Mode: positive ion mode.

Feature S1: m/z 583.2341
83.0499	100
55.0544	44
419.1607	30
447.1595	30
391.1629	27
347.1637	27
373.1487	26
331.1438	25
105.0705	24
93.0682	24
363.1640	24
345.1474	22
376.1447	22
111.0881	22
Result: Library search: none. No confident formula. By mass alone: 105.0705 C8H9+, 83.0499 C5H7O+, 55.0544 C4H7+. RT 24.9 min.

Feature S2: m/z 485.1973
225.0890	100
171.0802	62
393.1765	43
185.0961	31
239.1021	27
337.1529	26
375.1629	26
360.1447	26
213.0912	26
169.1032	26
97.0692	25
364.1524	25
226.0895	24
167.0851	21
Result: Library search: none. No confident formula. RT 25.0 min.

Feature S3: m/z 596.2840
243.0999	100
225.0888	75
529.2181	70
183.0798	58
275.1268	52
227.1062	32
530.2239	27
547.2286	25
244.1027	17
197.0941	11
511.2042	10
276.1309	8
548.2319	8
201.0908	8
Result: Likely formula C33H38O9 ([M+NH4]+, ion C33H42NO9+). RT 24.9 min.
Chance of each structure for C33H38O9 [M+NH4]+: Shizukaol D, COC(=O)C(C)=C1C(=O)C(O)C2(C)C3=C(CC4C5(OC(=O)C(CO)=C5CC5C(COC(C)=O)C6CC6C54C)C13)C1CC12, p=0.14; COC(=O)C(C)=C1C(=O)C(O)C2(C)C3=C(CC4C5(OC(=O)C(C)=C5CC5C(O)(COC(C)=O)C6CC6C54C)C13)C1CC12, p=0.04; COC(=O)C(C)=C1C(=O)C(O)C2(C)C3=C1C14OC(=O)C(C)=C1CC1C(COC(C)=O)C5CC5C1(C)C4CC3(O)C1CC12, p=0.04; none of these, p=0.78
Peak assignments: 183.0798: C13H11O+; 197.0941: C14H13O+; 201.0908: C13H13O2+; 225.0888: C15H13O2+; 227.1062: C15H15O2+; 243.0999: C15H15O3+; 275.1268: C16H19O4+; 529.2181: C32H33O7+; 547.2286: C32H35O8+

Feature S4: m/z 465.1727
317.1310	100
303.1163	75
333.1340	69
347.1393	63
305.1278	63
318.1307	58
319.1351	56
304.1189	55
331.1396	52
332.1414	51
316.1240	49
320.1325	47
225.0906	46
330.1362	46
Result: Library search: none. No confident formula. RT 25.0 min.

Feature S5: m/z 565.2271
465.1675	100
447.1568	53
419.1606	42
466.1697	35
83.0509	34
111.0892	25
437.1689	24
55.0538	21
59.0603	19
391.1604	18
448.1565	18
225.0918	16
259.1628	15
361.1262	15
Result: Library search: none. No confident formula. By mass alone: 59.0603 C2H7N2+, 55.0538 C4H7+. RT 25.0 min.

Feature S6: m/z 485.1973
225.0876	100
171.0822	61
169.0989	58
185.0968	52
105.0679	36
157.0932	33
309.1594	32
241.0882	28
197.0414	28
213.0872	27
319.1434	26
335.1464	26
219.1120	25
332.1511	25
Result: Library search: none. No confident formula. RT 25.0 min.

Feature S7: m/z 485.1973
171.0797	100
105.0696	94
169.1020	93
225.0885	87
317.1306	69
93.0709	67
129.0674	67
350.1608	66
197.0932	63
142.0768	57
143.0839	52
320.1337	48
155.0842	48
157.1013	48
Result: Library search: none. No confident formula. By mass alone: 157.1013 C12H13+, 105.0696 C8H9+. RT 24.9 min.

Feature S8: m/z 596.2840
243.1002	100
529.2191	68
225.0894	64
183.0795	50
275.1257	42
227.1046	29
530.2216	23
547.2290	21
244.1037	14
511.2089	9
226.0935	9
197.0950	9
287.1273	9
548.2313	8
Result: Likely formula C33H38O9 ([M+NH4]+, ion C33H42NO9+). RT 25.0 min.
Chance of each structure for C33H38O9 [M+NH4]+: Shizukaol D, COC(=O)C(C)=C1C(=O)C(O)C2(C)C3=C(CC4C5(OC(=O)C(CO)=C5CC5C(COC(C)=O)C6CC6C54C)C13)C1CC12, p=0.14; COC(=O)C(C)=C1C(=O)C(O)C2(C)C3=C(CC4C5(OC(=O)C(C)=C5CC5C(O)(COC(C)=O)C6CC6C54C)C13)C1CC12, p=0.04; COC(=O)C(C)=C1C(=O)C(O)C2(C)C3=C1C14OC(=O)C(C)=C1CC1C(COC(C)=O)C5CC5C1(C)C4CC3(O)C1CC12, p=0.04; none of these, p=0.78
Peak assignments: 183.0795: C13H11O+; 197.0950: C14H13O+; 225.0894: C15H13O2+; 227.1046: C15H15O2+; 243.1002: C15H15O3+; 275.1257: C16H19O4+; 287.1273: C17H19O4+; 511.2089: C32H31O6+; 529.2191: C32H33O7+; 547.2290: C32H35O8+

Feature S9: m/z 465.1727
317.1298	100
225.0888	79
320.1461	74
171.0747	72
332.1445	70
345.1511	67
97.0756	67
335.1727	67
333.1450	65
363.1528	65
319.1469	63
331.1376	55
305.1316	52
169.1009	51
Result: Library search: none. No confident formula. By mass alone: 169.1009 C13H13+, 97.0756 C5H9N2+. RT 25.0 min.

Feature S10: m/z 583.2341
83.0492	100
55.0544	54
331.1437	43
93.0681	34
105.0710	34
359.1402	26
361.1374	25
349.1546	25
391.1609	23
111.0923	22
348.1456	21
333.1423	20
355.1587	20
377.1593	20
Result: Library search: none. No confident formula. By mass alone: 111.0923 C6H11N2+, 55.0544 C4H7+. RT 24.9 min.

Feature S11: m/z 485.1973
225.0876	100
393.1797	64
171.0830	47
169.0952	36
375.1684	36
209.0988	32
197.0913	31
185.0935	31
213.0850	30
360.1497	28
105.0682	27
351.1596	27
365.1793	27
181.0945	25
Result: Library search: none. No confident formula. RT 24.9 min.

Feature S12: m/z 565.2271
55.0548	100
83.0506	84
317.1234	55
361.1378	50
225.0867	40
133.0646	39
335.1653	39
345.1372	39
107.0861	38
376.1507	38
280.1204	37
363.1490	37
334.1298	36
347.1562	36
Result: Tentative composition C28H37O12+. RT 25.0 min.

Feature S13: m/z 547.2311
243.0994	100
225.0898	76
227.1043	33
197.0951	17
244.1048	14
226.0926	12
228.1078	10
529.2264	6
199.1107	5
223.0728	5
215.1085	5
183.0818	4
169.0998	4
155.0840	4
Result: Tentative composition C32H35O8+. RT 25.0 min.
Peak assignments: 155.0840: C12H11+; 169.0998: C13H13+; 197.0951: C14H13O+; 199.1107: C14H15O+; 223.0728: C15H11O2+; 225.0898: C15H13O2+; 227.1043: C15H15O2+; 243.0994: C15H15O3+

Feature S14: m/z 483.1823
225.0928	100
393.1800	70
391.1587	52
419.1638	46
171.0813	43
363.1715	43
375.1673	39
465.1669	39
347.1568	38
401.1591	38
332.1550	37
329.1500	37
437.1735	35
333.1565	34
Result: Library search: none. No confident formula. Precursor loses CH2O2 + H2O to 419.1638. RT 24.9 min.

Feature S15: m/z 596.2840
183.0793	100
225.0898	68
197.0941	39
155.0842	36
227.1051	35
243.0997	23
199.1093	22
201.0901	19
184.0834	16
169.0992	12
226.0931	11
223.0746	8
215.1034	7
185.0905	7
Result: Likely formula C33H38O9 ([M+NH4]+, ion C33H42NO9+). RT 25.0 min.
Chance of each structure for C33H38O9 [M+NH4]+: Shizukaol D, COC(=O)C(C)=C1C(=O)C(O)C2(C)C3=C(CC4C5(OC(=O)C(CO)=C5CC5C(COC(C)=O)C6CC6C54C)C13)C1CC12, p=0.14; COC(=O)C(C)=C1C(=O)C(O)C2(C)C3=C(CC4C5(OC(=O)C(C)=C5CC5C(O)(COC(C)=O)C6CC6C54C)C13)C1CC12, p=0.04; COC(=O)C(C)=C1C(=O)C(O)C2(C)C3=C1C14OC(=O)C(C)=C1CC1C(COC(C)=O)C5CC5C1(C)C4CC3(O)C1CC12, p=0.04; none of these, p=0.78
Peak assignments: 155.0842: C12H11+; 169.0992: C13H13+; 183.0793: C13H11O+; 197.0941: C14H13O+; 199.1093: C14H15O+; 201.0901: C13H13O2+; 223.0746: C15H11O2+; 225.0898: C15H13O2+; 227.1051: C15H15O2+; 243.0997: C15H15O3+

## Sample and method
Organism or sample type: Sarcandra hainanensis
MS platform: 6520B Q-TOF LC/MS
Study design: UPLC-MS/MS profiling of a Sarcandra hainanensis plant extract to discover lindenane sesquiterpenoids. Runs differ only by the precursor m/z range acquired; there is no comparison between experimental groups.
Material: plant extract
Data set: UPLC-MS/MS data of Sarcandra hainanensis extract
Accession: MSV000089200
